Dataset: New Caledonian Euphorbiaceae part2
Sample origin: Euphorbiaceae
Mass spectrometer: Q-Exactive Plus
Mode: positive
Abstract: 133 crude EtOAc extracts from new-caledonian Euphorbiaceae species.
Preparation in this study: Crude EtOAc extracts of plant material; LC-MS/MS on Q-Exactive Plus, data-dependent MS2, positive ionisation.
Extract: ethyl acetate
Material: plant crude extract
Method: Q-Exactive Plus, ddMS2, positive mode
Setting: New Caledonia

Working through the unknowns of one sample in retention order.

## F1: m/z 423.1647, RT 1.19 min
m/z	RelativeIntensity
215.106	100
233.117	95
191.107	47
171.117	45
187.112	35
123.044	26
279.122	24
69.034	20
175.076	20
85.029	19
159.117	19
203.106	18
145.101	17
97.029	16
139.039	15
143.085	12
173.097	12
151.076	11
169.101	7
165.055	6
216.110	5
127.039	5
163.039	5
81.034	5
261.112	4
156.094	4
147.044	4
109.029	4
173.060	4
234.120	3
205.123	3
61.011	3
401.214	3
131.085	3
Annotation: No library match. Formula: undetermined. Low-mass fragments fit 171.117 C13H15+, 123.044 C7H7O2+, 85.029 C4H5O2+.

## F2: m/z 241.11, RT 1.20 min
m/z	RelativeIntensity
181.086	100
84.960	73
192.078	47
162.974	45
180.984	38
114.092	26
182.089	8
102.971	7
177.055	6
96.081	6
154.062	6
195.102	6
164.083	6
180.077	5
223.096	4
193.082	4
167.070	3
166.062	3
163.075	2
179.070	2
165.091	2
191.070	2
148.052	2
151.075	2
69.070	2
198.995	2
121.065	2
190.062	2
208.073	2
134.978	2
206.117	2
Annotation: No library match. Formula: undetermined. Low-mass fragments fit 114.092 C6H12NO+, 96.081 C6H10N+.

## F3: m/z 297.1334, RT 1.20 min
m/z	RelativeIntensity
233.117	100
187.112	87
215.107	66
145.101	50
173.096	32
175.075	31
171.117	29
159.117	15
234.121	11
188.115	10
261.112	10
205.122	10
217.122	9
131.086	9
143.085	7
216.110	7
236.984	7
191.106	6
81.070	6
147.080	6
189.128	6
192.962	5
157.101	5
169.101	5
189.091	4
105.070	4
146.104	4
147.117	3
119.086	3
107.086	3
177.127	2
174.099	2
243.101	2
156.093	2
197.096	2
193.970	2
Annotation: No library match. Formula: undetermined. Low-mass fragments fit 159.117 C12H15+, 145.101 C11H13+, 131.086 C10H11+.

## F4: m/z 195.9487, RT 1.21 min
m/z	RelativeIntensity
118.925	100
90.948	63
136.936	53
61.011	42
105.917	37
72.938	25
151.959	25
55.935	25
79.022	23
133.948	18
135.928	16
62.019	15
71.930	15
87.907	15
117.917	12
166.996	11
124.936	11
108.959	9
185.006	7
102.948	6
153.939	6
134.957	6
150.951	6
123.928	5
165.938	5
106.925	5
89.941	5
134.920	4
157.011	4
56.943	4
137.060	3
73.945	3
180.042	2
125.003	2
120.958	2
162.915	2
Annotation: Likely inorganic or metal-containing ion.

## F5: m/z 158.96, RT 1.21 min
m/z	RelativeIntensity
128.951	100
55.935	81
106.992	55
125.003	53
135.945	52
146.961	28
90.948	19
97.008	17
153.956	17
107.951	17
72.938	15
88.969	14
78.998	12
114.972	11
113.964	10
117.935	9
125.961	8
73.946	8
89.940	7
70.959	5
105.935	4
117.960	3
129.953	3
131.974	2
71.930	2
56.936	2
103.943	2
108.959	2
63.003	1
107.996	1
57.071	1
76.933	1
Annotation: Likely inorganic or metal-containing ion.

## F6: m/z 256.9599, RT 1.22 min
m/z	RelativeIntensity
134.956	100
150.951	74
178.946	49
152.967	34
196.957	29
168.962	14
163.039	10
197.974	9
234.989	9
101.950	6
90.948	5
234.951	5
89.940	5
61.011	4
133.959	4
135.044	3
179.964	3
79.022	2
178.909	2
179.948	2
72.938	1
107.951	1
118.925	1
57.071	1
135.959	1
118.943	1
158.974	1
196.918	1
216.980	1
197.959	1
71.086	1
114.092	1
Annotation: Likely inorganic or metal-containing ion.

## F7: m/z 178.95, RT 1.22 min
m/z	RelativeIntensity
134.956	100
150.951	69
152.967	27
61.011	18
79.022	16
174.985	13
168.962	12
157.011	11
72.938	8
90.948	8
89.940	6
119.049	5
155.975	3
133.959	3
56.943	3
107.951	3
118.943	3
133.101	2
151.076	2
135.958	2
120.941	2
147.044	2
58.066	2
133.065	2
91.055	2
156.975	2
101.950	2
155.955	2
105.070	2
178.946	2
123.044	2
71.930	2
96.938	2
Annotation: Likely inorganic or metal-containing ion.

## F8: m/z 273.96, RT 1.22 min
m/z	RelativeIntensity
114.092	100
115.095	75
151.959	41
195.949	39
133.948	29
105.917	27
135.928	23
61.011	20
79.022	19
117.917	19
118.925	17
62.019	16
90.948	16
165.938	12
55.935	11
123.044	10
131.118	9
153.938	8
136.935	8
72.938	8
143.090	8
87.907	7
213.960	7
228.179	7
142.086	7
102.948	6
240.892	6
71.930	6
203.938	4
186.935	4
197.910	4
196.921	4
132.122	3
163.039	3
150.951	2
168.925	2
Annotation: Likely inorganic or metal-containing ion.

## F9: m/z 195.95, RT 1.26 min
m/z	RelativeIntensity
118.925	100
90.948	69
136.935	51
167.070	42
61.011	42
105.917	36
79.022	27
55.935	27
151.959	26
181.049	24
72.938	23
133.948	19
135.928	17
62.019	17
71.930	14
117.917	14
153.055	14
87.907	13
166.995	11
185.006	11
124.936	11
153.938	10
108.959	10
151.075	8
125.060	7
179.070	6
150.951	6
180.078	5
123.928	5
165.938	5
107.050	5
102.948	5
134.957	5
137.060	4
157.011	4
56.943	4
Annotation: Likely inorganic or metal-containing ion.

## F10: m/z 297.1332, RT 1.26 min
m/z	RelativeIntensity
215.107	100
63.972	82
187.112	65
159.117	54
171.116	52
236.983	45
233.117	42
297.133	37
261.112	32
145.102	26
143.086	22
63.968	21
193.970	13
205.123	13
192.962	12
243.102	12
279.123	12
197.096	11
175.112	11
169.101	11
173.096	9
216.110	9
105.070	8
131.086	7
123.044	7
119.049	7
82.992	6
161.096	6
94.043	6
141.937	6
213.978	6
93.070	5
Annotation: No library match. Formula: undetermined. Low-mass fragments fit 159.117 C12H15+, 145.102 C11H13+, 143.086 C11H11+.

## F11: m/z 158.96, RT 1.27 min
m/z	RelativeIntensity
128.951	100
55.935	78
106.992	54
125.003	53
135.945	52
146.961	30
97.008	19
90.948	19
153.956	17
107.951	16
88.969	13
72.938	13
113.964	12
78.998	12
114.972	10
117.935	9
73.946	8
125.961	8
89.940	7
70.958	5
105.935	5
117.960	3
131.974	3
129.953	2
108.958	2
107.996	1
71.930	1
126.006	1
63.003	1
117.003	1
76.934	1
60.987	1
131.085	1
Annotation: Likely inorganic or metal-containing ion.

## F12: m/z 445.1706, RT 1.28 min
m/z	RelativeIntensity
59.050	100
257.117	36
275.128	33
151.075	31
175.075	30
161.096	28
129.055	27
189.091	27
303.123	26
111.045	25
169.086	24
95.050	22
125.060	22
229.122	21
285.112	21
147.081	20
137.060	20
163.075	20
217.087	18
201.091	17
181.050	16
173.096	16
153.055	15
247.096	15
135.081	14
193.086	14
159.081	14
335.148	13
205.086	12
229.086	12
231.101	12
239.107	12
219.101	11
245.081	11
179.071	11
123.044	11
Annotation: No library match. Formula: undetermined. Low-mass fragments fit 161.096 C11H13O+, 129.055 C6H9O3+, 111.045 C6H7O2+.

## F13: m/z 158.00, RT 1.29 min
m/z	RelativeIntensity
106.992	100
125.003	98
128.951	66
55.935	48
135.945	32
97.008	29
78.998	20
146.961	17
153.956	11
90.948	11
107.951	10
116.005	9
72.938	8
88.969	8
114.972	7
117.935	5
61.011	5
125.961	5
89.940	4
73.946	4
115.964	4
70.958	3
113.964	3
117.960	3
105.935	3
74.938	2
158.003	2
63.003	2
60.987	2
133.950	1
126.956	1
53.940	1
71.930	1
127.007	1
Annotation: Likely inorganic or metal-containing ion.

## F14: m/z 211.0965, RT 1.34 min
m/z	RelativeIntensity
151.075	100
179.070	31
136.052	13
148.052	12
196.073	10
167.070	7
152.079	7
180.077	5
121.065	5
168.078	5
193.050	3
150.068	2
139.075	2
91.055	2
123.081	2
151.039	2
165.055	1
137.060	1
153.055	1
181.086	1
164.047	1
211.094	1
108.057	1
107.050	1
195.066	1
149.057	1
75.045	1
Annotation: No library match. Formula: undetermined.

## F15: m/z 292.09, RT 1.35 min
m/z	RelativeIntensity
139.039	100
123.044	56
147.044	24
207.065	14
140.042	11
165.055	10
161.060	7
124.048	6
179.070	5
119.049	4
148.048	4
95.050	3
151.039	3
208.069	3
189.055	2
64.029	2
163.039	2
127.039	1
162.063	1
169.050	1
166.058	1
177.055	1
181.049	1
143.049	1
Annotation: [M+H]+ of C15H14O6, probably epicatechin, Oc1cc(O)c2c(c1)OC(c1ccc(O)c(O)c1)C(O)C2. Likely class: Flavonoids. What was isolated is the M+1 isotope of that ion.

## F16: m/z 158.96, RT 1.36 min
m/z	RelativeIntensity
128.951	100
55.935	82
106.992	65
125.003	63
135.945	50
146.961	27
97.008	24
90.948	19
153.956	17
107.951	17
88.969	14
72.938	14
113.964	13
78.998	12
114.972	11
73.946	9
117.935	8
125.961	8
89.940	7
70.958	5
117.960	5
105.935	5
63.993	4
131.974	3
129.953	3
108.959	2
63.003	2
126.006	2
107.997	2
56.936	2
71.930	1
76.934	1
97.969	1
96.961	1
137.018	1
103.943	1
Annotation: Likely inorganic or metal-containing ion.
